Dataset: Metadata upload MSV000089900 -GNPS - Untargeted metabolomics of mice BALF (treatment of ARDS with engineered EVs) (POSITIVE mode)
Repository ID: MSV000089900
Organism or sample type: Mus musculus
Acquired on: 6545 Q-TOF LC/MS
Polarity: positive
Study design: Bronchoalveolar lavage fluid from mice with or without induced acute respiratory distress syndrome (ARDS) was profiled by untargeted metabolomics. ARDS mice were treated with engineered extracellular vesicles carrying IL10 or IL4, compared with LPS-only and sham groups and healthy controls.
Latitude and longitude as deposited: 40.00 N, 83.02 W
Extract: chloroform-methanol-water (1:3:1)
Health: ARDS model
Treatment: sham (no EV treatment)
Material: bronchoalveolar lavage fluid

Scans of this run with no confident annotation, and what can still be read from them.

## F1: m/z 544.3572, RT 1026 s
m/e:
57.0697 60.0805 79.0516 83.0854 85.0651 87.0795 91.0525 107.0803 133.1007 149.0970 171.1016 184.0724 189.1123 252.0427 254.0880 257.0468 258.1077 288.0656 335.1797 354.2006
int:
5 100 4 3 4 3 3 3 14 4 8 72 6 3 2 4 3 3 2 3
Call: No formula scored well. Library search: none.

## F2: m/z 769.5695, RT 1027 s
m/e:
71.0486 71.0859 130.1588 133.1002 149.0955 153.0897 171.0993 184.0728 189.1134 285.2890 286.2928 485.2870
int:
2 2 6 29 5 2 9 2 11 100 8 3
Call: No formula scored well. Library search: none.

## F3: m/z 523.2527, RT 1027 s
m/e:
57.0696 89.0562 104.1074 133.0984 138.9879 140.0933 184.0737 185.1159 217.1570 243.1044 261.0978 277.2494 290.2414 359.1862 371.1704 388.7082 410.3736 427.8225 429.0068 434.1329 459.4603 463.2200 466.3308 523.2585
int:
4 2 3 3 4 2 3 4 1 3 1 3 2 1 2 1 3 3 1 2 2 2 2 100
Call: No formula scored well. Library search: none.

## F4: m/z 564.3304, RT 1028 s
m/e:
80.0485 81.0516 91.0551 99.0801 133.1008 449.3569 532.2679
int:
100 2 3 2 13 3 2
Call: No formula scored well. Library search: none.

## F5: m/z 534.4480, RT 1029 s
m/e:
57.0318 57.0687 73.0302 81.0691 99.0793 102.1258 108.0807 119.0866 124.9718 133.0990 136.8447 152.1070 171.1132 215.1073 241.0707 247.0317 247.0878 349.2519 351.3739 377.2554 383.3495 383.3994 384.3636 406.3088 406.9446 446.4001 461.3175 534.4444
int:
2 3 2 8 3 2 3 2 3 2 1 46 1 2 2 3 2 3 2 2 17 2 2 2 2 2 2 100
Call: No formula scored well. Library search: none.

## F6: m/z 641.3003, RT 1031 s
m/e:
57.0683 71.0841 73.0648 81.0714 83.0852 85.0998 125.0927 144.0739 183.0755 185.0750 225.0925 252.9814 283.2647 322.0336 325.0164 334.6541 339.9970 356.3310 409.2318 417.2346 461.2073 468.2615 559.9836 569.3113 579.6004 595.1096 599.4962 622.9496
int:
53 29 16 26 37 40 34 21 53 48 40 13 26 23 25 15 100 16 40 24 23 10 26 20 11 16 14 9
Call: No formula scored well. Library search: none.

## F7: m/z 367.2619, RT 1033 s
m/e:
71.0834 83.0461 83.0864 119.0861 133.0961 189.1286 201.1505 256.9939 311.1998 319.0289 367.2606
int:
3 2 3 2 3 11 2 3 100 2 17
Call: Losses from the precursor: C4H8 to 311.1998. Ranked ion formulas (unconfirmed): C25H35O2+ (33% of fragment height). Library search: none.

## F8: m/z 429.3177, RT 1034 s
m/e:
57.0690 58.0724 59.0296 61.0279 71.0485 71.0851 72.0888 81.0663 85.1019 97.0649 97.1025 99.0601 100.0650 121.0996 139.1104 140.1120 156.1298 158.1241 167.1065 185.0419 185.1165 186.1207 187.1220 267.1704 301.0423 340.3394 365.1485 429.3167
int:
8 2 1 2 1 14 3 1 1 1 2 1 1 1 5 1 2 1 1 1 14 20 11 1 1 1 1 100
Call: Ion formula C22H46NaO6+; adduct and structure open. This ion alone may not settle the call.
Peaks:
57.0690 C4H9+
61.0279 C2H5O2+
71.0485 C4H7O+
71.0851 C5H11+
97.0649 C6H9O+
139.1104 C9H15O+
167.1065 C10H15O2+
185.1165 C10H17O3+
429.3167 precursor
